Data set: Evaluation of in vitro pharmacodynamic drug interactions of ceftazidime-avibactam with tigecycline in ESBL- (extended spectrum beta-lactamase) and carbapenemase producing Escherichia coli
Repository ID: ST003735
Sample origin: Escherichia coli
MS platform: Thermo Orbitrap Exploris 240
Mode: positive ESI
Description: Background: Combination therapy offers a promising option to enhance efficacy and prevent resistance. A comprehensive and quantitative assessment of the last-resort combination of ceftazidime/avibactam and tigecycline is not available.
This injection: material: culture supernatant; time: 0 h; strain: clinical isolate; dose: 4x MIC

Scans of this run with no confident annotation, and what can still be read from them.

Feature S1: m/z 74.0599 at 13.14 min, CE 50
Mz: 46.0649 | h: 35
Mz: 56.0494 | h: 894 | ion: C3H6N+ (loss of H2O)
Mz: 57.0334 | h: 407 | ion: C3H5O+ (loss of NH3)
Mz: 63.7175 | h: 30
Mz: 74.0599 | h: 999 | ion: C3H8NO+ precursor
Assignment: C3H8NO+; most likely C3H7NO as [M+H]+. No structure assigned.
Structure candidates for C3H7NO [M+H]+, most likely first: Aminoacetone, CC(=O)CN: 39%; Propanamide, CCC(N)=O: 9%; 2-aminoprop-2-en-1-ol, C=C(N)CO: 3%; not listed: 49%

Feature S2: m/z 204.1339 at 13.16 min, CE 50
Mz: 49.8031 | h: 120
Mz: 58.7772 | h: 98
Mz: 70.0652 | h: 245 | ion: C4H8N+
Mz: 84.0805 | h: 999 | ion: C5H10N+
Mz: 91.3787 | h: 105
Mz: 141.1029 | h: 353 | ion: C7H13N2O+ (loss of CH5NO2)
Assignment: C8H18N3O3+; most likely C8H17N3O3 as [M+H]+. No structure assigned. Likely class: Carboxylic acids and derivatives.

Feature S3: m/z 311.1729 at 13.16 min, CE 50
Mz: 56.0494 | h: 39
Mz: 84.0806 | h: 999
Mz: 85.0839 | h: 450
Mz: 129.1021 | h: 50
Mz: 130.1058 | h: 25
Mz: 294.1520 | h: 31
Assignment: Small ions: 129.1021 C6H13N2O+, 84.0806 C5H10N+. The spectrum may be mixed.

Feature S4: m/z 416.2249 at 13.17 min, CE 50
Mz: 58.0650 | h: 178 | ion: C3H8N+
Mz: 70.0650 | h: 999 | ion: C4H8N+
Mz: 84.0442 | h: 297 | ion: C4H6NO+
Mz: 84.0806 | h: 554 | ion: C5H10N+
Mz: 110.0962 | h: 391 | ion: C7H12N+
Mz: 130.0863 | h: 135 | ion: C6H12NO2+
Mz: 255.1454 | h: 137 | ion: C11H19N4O3+
Mz: 266.1491 | h: 91 | ion: C13H20N3O3+
Mz: 284.1599 | h: 251 | ion: C13H22N3O4+
Mz: 416.2242 | h: 208 | ion: C16H30N7O6+ precursor
Assignment: C16H30N7O6+; most likely C16H29N7O6 as [M+H]+. No structure assigned. This scan alone may not settle the call. The spectrum may be mixed.

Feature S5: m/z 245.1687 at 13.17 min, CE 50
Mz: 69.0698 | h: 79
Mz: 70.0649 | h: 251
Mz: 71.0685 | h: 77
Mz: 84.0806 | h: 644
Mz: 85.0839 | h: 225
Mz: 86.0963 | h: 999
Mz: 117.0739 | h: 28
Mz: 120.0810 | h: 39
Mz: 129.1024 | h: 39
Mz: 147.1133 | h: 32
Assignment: C11H22N3O3+; most likely C11H21N3O3 as [M+H]+. No structure assigned. Likely class: Carboxylic acids and derivatives. What was isolated is the M+1 isotope of that ion. The spectrum may be mixed.

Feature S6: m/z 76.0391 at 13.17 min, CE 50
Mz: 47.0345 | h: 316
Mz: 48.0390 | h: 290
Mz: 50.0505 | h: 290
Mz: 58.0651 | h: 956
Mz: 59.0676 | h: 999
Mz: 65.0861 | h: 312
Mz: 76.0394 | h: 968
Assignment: Tentative composition C2H6NO2+. This scan alone may not settle the call. Some main peaks are unassigned, so the spectrum may be mixed.

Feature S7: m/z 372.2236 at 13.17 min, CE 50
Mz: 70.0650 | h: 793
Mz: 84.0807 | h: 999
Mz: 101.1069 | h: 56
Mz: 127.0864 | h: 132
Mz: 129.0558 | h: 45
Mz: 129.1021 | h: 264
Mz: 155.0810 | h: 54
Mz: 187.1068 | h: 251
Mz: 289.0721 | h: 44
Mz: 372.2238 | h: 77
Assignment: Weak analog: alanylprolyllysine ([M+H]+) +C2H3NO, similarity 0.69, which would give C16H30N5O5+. Small ions: 155.0810 C7H11N2O2+, 129.1021 C6H13N2O+, 127.0864 C6H11N2O+, 101.1069 C5H13N2+, 84.0807 C5H10N+, 70.0650 C4H8N+.

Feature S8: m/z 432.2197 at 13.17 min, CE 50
Mz: 70.0649 | h: 999 | ion: C4H8N+
Mz: 84.0437 | h: 414 | ion: C4H6NO+
Mz: 84.0806 | h: 891 | ion: C5H10N+
Mz: 102.0548 | h: 425 | ion: C4H8NO2+
Mz: 115.0867 | h: 231 | ion: C5H11N2O+
Mz: 116.0707 | h: 331 | ion: C5H10NO2+
Mz: 158.0935 | h: 221
Mz: 175.1201 | h: 356
Mz: 293.1420 | h: 172
Mz: 432.2204 | h: 344 | ion: C16H30N7O7+ precursor
Assignment: [M+H]+ of C16H29N7O7; a weak lead is glutamylglutaminylarginine, NC(=O)CCC(NC(=O)C(N)CCC(=O)O)C(=O)NC(CCCN=C(N)N)C(=O)O or something close to it. Likely class: Polypeptides.

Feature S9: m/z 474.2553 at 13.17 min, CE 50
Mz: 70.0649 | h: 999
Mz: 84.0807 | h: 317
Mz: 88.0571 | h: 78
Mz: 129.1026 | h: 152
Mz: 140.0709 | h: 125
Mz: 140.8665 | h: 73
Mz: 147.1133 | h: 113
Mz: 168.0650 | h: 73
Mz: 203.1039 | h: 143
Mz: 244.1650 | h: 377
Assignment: Small ions: 168.0650 C8H10NO3+, 84.0807 C5H10N+, 70.0649 C4H8N+.

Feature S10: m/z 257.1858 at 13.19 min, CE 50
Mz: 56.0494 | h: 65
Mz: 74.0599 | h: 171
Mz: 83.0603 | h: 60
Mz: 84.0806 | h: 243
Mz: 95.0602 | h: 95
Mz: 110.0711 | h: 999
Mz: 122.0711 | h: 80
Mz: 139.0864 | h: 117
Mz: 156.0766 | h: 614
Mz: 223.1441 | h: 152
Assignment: Ion formula C13H25N2O3+; adduct and structure open. This scan alone may not settle the call. The spectrum may be mixed.

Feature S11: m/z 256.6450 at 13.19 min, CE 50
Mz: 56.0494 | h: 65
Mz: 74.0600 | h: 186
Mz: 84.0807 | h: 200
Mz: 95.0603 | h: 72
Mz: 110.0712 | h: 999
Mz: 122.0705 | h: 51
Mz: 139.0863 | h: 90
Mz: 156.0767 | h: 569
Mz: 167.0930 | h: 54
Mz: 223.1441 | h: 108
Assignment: Small ions: 56.0494 C3H6N+. The spectrum may be mixed.

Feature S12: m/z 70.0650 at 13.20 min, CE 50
Mz: 41.0384 | h: 5 | ion: C3H5+ (loss of CH3N)
Mz: 43.0541 | h: 14 | ion: C3H7+ (loss of HCN)
Mz: 68.0493 | h: 8
Mz: 70.0650 | h: 999 | ion: C4H8N+ precursor
Assignment: Ion formula C4H8N+; adduct and structure open. May be an in-source fragment.

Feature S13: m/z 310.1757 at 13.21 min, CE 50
Mz: 56.0494 | h: 26
Mz: 84.0806 | h: 999 | ion: C5H10N+
Mz: 101.1073 | h: 21
Mz: 129.1021 | h: 61 | ion: C6H13N2O+
Mz: 147.1128 | h: 27
Mz: 293.1494 | h: 21
Assignment: [M+H]+ of C15H23N3O4; a weak lead is H-Lys-Tyr-OH, NCCCCC(N)C(=O)NC(Cc1ccc(O)cc1)C(=O)O or something close to it.
Structure candidates for C15H23N3O4 [M+H]+, most likely first: H-Lys-Tyr-OH, NCCCCC(N)C(=O)NC(Cc1ccc(O)cc1)C(=O)O: 47%; tyrosyllysine, NCCCCC(NC(=O)C(N)Cc1ccc(O)cc1)C(=O)O: 7%; not listed: 46%

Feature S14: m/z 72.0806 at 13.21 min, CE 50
Mz: 53.0385 | h: 20
Mz: 55.0541 | h: 937 | ion: C4H7+ (loss of NH3)
Mz: 57.0572 | h: 129
Mz: 72.0807 | h: 999 | ion: C4H10N+ precursor
Assignment: Ion formula C4H10N+; adduct and structure open. May be an in-source fragment.

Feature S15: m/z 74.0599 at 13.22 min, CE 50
Mz: 46.0651 | h: 56 | ion: C2H8N+ (loss of CO)
Mz: 56.0494 | h: 864 | ion: C3H6N+ (loss of H2O)
Mz: 57.0334 | h: 403 | ion: C3H5O+ (loss of NH3)
Mz: 58.6557 | h: 31
Mz: 74.0599 | h: 999 | ion: C3H8NO+ precursor
Assignment: C3H8NO+; most likely C3H7NO as [M+H]+. No structure assigned.
Structure candidates for C3H7NO [M+H]+, most likely first: Aminoacetone, CC(=O)CN: 39%; Propanamide, CCC(N)=O: 9%; 2-aminoprop-2-en-1-ol, C=C(N)CO: 3%; not listed: 49%

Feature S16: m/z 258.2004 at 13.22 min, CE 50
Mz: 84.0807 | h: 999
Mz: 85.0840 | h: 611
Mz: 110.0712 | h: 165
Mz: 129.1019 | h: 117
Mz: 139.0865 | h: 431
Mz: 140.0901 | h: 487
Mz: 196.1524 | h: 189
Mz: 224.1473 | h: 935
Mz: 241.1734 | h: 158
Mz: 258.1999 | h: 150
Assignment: Tentative composition C12H25N4O2+. What was isolated is the M+1 isotope of that ion.

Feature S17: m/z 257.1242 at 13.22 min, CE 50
Mz: 84.0807 | h: 999 | ion: C5H10N+
Mz: 110.0711 | h: 145 | ion: C5H8N3+
Mz: 111.0916 | h: 81 | ion: C6H11N2+
Mz: 112.0756 | h: 130 | ion: C6H10NO+
Mz: 129.1022 | h: 129 | ion: C6H13N2O+
Mz: 139.0865 | h: 599 | ion: C7H11N2O+
Mz: 156.0766 | h: 87 | ion: C6H10N3O2+
Mz: 195.1491 | h: 146
Mz: 223.1441 | h: 719
Mz: 240.1707 | h: 131
Assignment: C10H17N4O4+; most likely C10H16N4O4 as [M+H]+. No structure assigned. Likely class: Carboxylic acids and derivatives. This scan alone may not settle the call. The spectrum may be mixed.
Structure candidates for C10H16N4O4 [M+H]+, most likely first: Thr-His, CC(O)C(N)C(=O)NC(Cc1cnc[nH]1)C(=O)O: 21%; not listed: 79%

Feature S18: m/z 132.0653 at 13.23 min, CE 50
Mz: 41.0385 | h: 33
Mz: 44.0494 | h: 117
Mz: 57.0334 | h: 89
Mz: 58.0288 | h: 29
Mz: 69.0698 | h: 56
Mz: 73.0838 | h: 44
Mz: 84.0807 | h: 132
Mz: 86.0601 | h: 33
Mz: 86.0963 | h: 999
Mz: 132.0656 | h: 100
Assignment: Ion formula C5H10NO3+; adduct and structure open. Some main peaks are unassigned, so the spectrum may be mixed. The spectrum may be mixed.

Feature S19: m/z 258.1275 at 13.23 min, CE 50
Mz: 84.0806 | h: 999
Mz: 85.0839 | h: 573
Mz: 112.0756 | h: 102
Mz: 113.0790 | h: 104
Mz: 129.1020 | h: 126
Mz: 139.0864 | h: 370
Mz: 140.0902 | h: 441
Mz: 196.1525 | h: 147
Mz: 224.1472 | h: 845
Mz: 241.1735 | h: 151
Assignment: Ion formula C10H17N4O4+; adduct and structure open. What was isolated is the M+1 isotope of that ion. The spectrum may be mixed.

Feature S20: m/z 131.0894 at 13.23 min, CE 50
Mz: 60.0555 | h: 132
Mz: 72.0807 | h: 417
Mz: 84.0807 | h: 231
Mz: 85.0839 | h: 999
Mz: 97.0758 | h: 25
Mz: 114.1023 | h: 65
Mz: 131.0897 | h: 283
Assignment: Ion formula C6H12NO2+; adduct and structure open. What was isolated is the M+1 isotope of that ion. The spectrum may be mixed.

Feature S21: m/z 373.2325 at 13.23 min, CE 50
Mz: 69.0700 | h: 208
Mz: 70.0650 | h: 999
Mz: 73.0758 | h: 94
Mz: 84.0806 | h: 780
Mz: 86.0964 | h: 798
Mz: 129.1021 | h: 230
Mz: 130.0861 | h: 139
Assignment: Candidate ion formulas, none certain: C18H33N2O6+ (score 0.82, explains 100%). The first would be C18H32N2O6 as [M+H]+. If C18H33N2O6+: fragments: 130.0861 C6H12NO2+, 129.1021 C6H13N2O+, 86.0964 C5H12N+, 84.0806 C5H10N+, 73.0758 C3H9N2+, 70.0650 C4H8N+, 69.0700 C5H9+.

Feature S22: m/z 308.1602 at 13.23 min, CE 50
Mz: 56.0497 | h: 69 | ion: C3H6N+
Mz: 84.0806 | h: 999 | ion: C5H10N+
Mz: 109.0820 | h: 66
Mz: 308.1626 | h: 97 | ion: C15H22N3O4+ precursor
Assignment: Tentative composition C15H22N3O4+.
Structure candidates for C15H21N3O4 [M+H]+, most likely first: 6-amino-2-[(2-benzamidoacetyl)amino]hexanoic acid, NCCCCC(NC(=O)CNC(=O)c1ccccc1)C(=O)O: 10%; not listed: 90%

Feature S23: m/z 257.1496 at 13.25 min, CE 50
Mz: 84.0806 | h: 999 | ion: C5H10N+
Mz: 110.0712 | h: 92
Mz: 111.0916 | h: 85 | ion: C6H11N2+
Mz: 112.0756 | h: 115 | ion: C6H10NO+
Mz: 129.1019 | h: 149 | ion: C6H13N2O+
Mz: 139.0864 | h: 555 | ion: C7H11N2O+
Mz: 168.0893 | h: 76
Mz: 195.1486 | h: 126 | ion: C11H19N2O+ (loss of CH2O3)
Mz: 223.1439 | h: 712
Mz: 240.1707 | h: 137
Assignment: Tentative composition C12H21N2O4+. This scan alone may not settle the call. The spectrum may be mixed.

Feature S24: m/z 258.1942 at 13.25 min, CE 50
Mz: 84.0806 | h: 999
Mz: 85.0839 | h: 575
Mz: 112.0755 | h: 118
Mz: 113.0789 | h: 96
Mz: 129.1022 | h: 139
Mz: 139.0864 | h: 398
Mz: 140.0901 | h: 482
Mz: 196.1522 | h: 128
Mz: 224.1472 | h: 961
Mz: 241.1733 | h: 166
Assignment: Small ions: 139.0864 C7H11N2O+, 129.1022 C6H13N2O+, 84.0806 C5H10N+. The spectrum may be mixed.

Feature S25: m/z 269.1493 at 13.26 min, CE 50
Mz: 56.0494 | h: 48 | ion: C3H6N+
Mz: 67.0541 | h: 59 | ion: C5H7+
Mz: 84.0806 | h: 999 | ion: C5H10N+
Mz: 94.0650 | h: 46 | ion: C6H8N+
Mz: 110.0711 | h: 152
Mz: 130.0856 | h: 113 | ion: C6H12NO2+
Mz: 140.0705 | h: 215 | ion: C7H10NO2+
Mz: 156.0763 | h: 59
Mz: 224.1275 | h: 149 | ion: C12H18NO3+ (loss of CH3NO)
Mz: 269.1488 | h: 186 | ion: C13H21N2O4+ precursor
Assignment: Tentative composition C13H21N2O4+.

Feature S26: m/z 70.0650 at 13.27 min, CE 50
Mz: 43.0542 | h: 12 | ion: C3H7+ (loss of HCN)
Mz: 68.0495 | h: 11
Mz: 70.0650 | h: 999 | ion: C4H8N+ precursor
Assignment: Ion formula C4H8N+; adduct and structure open. May be an in-source fragment.

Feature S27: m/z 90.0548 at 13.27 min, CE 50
Mz: 44.0494 | h: 999 | ion: C2H6N+ (loss of CH2O2)
Mz: 90.0546 | h: 47 | ion: C3H8NO2+ precursor
Assignment: Tentatively Alanine, CC(N)C(=O)O (C3H7NO2, [M+H]+).
Structure candidates for C3H7NO2 [M+H]+, most likely first: Alanine, CC(N)C(=O)O: 51%; Sarcosine, CNCC(=O)O: 13%; not listed: 36%

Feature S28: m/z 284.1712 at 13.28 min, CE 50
Mz: 84.0807 | h: 793 | ion: C5H10N+
Mz: 86.0965 | h: 186 | ion: C5H12N+
Mz: 95.0607 | h: 100 | ion: C5H7N2+
Mz: 110.0712 | h: 999 | ion: C5H8N3+
Mz: 111.0840 | h: 58
Mz: 118.1123 | h: 47
Mz: 123.1013 | h: 52
Mz: 156.0766 | h: 471 | ion: C6H10N3O2+
Assignment: Likely lysylhistidine, NCCCCC(N)C(=O)NC(Cc1cnc[nH]1)C(=O)O or a close isomer (C12H21N5O3, [M+H]+).
Structure candidates for C12H21N5O3 [M+H]+, most likely first: lysylhistidine, NCCCCC(N)C(=O)NC(Cc1cnc[nH]1)C(=O)O: 71%; not listed: 29%

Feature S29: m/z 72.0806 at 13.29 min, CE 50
Mz: 55.0541 | h: 999 | ion: C4H7+ (loss of NH3)
Mz: 57.0572 | h: 131
Mz: 72.0807 | h: 940 | ion: C4H10N+ precursor
Assignment: Ion formula C4H10N+; adduct and structure open. May be an in-source fragment.

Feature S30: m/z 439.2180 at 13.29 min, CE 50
Mz: 84.0443 | h: 149 | ion: C4H6NO+
Mz: 84.0807 | h: 842 | ion: C5H10N+
Mz: 91.0543 | h: 197 | ion: C7H7+
Mz: 119.0490 | h: 126 | ion: C8H7O+
Mz: 129.1021 | h: 201 | ion: C6H13N2O+
Mz: 130.0861 | h: 312 | ion: C6H12NO2+
Mz: 136.0755 | h: 999 | ion: C8H10NO+
Mz: 147.1127 | h: 190 | ion: C6H15N2O2+
Mz: 258.1448 | h: 163 | ion: C11H20N3O4+
Mz: 265.1186 | h: 164 | ion: C13H17N2O4+
Assignment: Likely Tyr-Glu-Lys, NCCCCC(NC(=O)C(CCC(=O)O)NC(=O)C(N)Cc1ccc(O)cc1)C(=O)O or a close isomer (C20H30N4O7, [M+H]+).
Structure candidates for C20H30N4O7 [M+H]+, most likely first: Tyr-Glu-Lys, NCCCCC(NC(=O)C(CCC(=O)O)NC(=O)C(N)Cc1ccc(O)cc1)C(=O)O: 71%; not listed: 29%
